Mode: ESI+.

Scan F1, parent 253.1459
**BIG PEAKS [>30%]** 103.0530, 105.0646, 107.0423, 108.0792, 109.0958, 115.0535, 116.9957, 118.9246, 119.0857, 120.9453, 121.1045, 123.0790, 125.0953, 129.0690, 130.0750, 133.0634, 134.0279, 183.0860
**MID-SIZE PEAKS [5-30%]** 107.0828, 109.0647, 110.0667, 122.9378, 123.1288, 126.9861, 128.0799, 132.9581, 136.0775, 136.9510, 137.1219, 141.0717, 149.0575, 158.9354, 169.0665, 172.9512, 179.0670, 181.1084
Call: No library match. No confident formula. Losses from the precursor: C5H8O4 to 121.1045. Fragments with one fitting formula: 119.0857 C9H11+. RT = 640 s

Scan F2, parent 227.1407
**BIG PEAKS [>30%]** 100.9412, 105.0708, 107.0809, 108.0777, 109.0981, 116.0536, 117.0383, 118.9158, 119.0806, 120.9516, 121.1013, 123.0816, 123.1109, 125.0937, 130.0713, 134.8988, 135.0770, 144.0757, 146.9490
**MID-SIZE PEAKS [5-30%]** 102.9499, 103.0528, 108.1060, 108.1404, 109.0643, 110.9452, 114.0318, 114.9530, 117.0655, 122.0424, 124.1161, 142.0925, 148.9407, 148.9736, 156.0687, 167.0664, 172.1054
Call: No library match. No confident formula. Fragments with one fitting formula: 121.1013 C9H13+, 117.0655 C4H9N2O2+, 107.0809 C3H11N2O2+, 105.0708 C8H9+. RT = 649 s

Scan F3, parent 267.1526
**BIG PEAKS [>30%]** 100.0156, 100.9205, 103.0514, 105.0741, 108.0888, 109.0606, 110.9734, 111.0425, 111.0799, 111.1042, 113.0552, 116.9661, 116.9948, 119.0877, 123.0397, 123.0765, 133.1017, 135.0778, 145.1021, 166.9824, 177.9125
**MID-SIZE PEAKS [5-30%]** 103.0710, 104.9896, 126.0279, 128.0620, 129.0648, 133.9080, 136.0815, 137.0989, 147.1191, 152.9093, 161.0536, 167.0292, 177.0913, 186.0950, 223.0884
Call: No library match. No confident formula. Fragments with one fitting formula: 145.1021 C11H13+, 133.1017 C10H13+. RT = 646 s

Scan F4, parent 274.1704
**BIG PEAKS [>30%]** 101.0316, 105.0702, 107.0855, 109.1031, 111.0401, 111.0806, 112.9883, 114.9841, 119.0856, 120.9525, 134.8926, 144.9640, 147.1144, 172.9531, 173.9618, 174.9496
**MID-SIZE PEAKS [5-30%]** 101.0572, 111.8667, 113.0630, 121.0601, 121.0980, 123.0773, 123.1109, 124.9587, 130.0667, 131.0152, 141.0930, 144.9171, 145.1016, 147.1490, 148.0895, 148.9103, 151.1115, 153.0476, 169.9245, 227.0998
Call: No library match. No confident formula. Fragments with one fitting formula: 147.1490 C7H19N2O+. RT = 641 s

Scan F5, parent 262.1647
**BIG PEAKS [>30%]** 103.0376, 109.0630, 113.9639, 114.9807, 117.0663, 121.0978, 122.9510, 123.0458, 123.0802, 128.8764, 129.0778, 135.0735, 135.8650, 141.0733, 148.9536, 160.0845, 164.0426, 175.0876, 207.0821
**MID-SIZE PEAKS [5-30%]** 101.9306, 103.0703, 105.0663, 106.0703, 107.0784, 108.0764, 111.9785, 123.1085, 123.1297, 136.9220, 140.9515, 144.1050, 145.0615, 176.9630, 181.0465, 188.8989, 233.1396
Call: Ion formula probably C12H24NO5+. This ion alone may not settle the call. Some main peaks are unassigned, so the spectrum may be mixed. RT = 658 s

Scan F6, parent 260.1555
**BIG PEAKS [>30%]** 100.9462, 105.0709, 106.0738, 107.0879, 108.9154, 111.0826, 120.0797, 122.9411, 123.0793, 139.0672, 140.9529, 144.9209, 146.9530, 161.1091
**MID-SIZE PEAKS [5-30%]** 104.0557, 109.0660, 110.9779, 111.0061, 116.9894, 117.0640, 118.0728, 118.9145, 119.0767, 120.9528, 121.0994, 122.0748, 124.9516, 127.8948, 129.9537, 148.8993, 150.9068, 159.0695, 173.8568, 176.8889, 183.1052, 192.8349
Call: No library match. No confident formula. RT = 660 s

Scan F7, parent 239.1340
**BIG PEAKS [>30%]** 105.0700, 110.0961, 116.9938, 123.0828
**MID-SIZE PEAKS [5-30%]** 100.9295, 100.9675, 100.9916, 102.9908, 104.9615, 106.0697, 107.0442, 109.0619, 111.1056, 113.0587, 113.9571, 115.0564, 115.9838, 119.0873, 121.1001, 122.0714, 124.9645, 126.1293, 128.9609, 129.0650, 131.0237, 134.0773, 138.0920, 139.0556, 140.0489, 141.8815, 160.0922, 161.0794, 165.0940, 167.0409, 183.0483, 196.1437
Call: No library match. No confident formula. Fragments with one fitting formula: 122.0714 C6H8N3+, 110.0961 C7H12N+. RT = 657 s

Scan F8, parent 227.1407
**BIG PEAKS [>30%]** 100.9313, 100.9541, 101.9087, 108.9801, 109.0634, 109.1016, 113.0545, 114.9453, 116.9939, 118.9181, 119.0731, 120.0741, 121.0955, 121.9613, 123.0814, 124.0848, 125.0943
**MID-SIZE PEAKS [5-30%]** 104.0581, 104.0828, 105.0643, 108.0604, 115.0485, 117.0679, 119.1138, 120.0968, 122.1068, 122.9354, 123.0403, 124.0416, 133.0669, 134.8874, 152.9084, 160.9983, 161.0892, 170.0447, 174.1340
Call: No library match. No confident formula. Fragments with one fitting formula: 109.1016 C8H13+, 104.0828 C3H10N3O+. RT = 628 s

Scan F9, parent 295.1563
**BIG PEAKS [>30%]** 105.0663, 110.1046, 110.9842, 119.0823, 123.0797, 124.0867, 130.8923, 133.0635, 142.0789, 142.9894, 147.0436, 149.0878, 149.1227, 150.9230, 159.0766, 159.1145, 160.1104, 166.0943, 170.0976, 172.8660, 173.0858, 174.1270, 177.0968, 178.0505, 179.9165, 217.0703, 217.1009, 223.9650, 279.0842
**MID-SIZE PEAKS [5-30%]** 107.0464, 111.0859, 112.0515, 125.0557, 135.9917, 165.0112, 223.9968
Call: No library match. No confident formula. Fragments with one fitting formula: 170.0976 C12H12N+, 124.0867 C6H10N3+. RT = 638 s

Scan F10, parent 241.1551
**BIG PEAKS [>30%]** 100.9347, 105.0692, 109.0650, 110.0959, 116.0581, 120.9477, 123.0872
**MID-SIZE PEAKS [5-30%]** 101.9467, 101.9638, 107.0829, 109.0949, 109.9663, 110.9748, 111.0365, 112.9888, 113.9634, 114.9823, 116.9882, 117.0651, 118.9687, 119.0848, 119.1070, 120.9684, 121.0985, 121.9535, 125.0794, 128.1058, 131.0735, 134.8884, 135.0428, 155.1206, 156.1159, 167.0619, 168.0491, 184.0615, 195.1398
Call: Ion formula probably C12H21N2O3+. Some main peaks are unassigned, so the spectrum may be mixed. RT = 651 s

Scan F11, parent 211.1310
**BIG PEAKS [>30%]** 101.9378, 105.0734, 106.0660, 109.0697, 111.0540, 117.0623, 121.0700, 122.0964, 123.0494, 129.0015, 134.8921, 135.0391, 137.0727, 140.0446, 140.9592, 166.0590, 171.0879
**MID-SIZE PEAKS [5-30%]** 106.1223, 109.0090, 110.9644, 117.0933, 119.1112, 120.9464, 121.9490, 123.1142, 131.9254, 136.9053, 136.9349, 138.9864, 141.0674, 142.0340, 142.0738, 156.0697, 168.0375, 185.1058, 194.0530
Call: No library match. No confident formula. RT = 642 s

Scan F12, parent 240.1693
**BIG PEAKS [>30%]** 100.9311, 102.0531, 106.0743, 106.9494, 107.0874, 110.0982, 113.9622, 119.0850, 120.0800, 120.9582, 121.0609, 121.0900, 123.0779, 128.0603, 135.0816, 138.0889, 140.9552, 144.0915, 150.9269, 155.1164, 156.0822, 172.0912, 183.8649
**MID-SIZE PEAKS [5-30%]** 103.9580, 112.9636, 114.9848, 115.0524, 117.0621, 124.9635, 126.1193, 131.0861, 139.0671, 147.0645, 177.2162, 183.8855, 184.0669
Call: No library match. No confident formula. Fragments with one fitting formula: 119.0850 C9H11+. RT = 653 s

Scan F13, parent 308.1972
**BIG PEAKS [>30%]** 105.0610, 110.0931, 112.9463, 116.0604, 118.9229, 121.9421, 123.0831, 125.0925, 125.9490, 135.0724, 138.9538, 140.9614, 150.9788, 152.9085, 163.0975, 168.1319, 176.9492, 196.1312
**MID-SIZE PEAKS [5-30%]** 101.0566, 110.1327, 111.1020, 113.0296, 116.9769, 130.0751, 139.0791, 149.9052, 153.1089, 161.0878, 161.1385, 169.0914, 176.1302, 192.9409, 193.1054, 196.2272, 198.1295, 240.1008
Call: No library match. No confident formula. RT = 652 s

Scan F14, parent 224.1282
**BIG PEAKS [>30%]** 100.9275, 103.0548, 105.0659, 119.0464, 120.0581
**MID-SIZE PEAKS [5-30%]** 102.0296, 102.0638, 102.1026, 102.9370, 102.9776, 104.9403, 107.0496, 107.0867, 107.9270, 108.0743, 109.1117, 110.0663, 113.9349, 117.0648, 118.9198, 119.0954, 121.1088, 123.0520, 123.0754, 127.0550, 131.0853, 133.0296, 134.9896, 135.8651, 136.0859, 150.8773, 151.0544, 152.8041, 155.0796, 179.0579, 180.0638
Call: The ion is C12H18NO3+. Some main peaks are unassigned, so the spectrum may be mixed. RT = 650 s

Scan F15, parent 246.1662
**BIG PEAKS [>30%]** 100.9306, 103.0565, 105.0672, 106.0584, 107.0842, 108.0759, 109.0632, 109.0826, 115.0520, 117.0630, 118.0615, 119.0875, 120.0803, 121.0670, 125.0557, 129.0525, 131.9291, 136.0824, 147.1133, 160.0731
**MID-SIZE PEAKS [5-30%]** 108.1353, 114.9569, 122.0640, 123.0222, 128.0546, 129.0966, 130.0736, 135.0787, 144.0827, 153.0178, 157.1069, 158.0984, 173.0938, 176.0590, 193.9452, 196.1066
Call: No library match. No confident formula. RT = 635 s

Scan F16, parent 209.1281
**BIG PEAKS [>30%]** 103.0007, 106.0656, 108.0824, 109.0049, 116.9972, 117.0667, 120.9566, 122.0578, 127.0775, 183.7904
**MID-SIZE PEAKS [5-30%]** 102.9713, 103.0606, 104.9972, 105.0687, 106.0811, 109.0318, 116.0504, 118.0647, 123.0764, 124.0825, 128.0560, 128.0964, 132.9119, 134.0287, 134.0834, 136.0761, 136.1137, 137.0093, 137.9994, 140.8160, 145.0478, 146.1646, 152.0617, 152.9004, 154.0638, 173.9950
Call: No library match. No confident formula. Losses from the precursor: C3H9NO2 to 118.0647. Fragments with one fitting formula: 146.1646 C7H20N3+, 136.0761 C8H10NO+, 118.0647 C8H8N+, 106.0656 C7H8N+. Often a marker: 136.0761 (tyrosine immonium); isomers are possible. RT = 648 s

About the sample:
Listed for the study as a whole: rat, mouse
Acquired on: 6530 QTOF/MS
Preparation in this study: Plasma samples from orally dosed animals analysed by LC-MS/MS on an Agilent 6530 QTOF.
Run details: time: 1 h; material: plasma
Project: sildenafil oral dosing in vivo data at rat, mouse
Keywords: sildenafil, in vivo, oral dosing, rat, mouse
Accession: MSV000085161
